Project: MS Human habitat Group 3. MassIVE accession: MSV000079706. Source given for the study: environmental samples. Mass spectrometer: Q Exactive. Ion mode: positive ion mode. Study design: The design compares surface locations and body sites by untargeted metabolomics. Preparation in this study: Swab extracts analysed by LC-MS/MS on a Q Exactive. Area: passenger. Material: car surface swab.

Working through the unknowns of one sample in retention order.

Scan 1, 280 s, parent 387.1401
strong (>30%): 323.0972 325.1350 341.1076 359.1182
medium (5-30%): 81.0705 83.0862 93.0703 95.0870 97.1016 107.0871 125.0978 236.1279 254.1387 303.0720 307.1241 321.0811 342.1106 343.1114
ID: Low-mass fragments fit 97.1016 C7H13+, 93.0703 C7H9+, 83.0862 C6H11+, 81.0705 C6H9+.

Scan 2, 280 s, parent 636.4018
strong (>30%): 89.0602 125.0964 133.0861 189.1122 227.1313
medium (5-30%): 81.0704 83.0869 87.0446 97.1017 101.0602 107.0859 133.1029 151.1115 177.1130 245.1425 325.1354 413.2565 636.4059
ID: Low-mass fragments fit 125.0964 C8H13O+, 107.0859 C8H11+, 101.0602 C5H9O2+, 97.1017 C7H13+, 89.0602 C4H9O2+, 87.0446 C4H7O2+, 81.0704 C6H9+.

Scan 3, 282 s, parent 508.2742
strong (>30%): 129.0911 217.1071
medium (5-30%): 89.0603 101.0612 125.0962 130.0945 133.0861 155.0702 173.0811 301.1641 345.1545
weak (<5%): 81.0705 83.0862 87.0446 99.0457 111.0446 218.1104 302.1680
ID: Low-mass fragments fit 155.0702 C8H11O3+, 129.0911 C7H13O2+, 125.0962 C8H13O+, 89.0603 C4H9O2+.

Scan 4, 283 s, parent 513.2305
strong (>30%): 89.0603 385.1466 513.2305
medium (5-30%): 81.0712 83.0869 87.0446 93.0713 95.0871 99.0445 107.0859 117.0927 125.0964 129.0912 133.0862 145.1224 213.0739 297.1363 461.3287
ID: Best ion formula, uncertain: C23H38NaO11+.

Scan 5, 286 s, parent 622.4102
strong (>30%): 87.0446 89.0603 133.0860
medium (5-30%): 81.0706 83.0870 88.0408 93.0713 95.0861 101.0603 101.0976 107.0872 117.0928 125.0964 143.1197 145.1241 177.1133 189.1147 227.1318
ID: Best ion formula, uncertain: C38H56NO6+. This spectrum alone may not be enough to confirm it.

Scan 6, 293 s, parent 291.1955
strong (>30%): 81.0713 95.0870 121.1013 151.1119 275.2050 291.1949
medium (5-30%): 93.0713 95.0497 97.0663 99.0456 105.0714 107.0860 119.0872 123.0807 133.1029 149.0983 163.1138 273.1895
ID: The ion is C18H27O3+. This scan alone may not settle the call. Some main peaks are unassigned, so the spectrum may be mixed.

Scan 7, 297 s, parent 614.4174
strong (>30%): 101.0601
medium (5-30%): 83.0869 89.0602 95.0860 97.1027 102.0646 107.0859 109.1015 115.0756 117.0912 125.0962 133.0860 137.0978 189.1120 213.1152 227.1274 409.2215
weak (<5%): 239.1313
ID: Low-mass fragments fit 125.0962 C8H13O+, 117.0912 C6H13O2+, 115.0756 C6H11O2+, 109.1015 C8H13+, 107.0859 C8H11+, 101.0601 C5H9O2+, 95.0860 C7H11+, 89.0602 C4H9O2+.

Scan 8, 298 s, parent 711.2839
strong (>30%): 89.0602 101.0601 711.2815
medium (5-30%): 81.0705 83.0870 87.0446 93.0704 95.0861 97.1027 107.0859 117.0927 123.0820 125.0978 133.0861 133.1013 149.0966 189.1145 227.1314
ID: Low-mass fragments fit 149.0966 C10H13O+, 107.0859 C8H11+, 101.0601 C5H9O2+, 95.0861 C7H11+, 93.0704 C7H9+, 89.0602 C4H9O2+, 87.0446 C4H7O2+, 81.0705 C6H9+.

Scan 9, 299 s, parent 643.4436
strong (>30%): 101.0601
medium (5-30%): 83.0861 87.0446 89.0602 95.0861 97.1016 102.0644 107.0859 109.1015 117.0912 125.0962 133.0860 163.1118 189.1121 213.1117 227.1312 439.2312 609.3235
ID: Low-mass fragments fit 125.0962 C8H13O+, 117.0912 C6H13O2+, 107.0859 C8H11+, 101.0601 C5H9O2+, 95.0861 C7H11+, 89.0602 C4H9O2+, 87.0446 C4H7O2+, 83.0861 C6H11+.

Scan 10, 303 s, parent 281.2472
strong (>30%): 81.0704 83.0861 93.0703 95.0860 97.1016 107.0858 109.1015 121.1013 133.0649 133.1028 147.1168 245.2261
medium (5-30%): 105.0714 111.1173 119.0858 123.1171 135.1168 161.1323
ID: Mass differences fit 2 H2O to 245.2261. The ion is C18H33O2+.

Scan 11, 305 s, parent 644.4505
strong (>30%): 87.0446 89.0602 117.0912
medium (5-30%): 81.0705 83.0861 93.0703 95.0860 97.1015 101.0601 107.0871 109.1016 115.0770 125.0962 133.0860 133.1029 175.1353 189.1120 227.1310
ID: Low-mass fragments fit 125.0962 C8H13O+, 117.0912 C6H13O2+, 109.1016 C8H13+, 101.0601 C5H9O2+, 95.0860 C7H11+, 89.0602 C4H9O2+, 87.0446 C4H7O2+, 83.0861 C6H11+.

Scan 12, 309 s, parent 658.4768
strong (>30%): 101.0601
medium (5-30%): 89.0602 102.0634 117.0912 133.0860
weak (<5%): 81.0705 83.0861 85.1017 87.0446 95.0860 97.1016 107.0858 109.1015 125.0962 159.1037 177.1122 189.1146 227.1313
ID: Low-mass fragments fit 117.0912 C6H13O2+, 101.0601 C5H9O2+, 89.0602 C4H9O2+.

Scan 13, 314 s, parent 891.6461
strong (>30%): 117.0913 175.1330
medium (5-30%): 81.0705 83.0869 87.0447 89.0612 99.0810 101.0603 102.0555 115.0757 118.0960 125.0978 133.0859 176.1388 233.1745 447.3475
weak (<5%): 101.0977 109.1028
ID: Low-mass fragments fit 117.0913 C6H13O2+, 115.0757 C6H11O2+, 102.0555 C4H8NO2+, 101.0603 C5H9O2+, 99.0810 C6H11O+, 87.0447 C4H7O2+, 81.0705 C6H9+.

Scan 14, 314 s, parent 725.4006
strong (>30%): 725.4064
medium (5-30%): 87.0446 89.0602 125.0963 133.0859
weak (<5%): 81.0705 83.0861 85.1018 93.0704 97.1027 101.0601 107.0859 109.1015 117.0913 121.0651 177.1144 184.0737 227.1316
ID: Low-mass fragments fit 125.0963 C8H13O+, 117.0913 C6H13O2+, 107.0859 C8H11+, 101.0601 C5H9O2+, 89.0602 C4H9O2+, 87.0446 C4H7O2+, 83.0861 C6H11+, 81.0705 C6H9+. Candidate ion formulas, none certain: C40H57N2O10+ 0.11.

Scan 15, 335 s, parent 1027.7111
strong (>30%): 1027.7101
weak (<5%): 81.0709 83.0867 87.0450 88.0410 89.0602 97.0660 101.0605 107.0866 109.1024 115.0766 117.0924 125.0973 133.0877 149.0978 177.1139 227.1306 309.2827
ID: Best ion formula, uncertain: C51H104NaO18+. This ion alone may not settle the call.
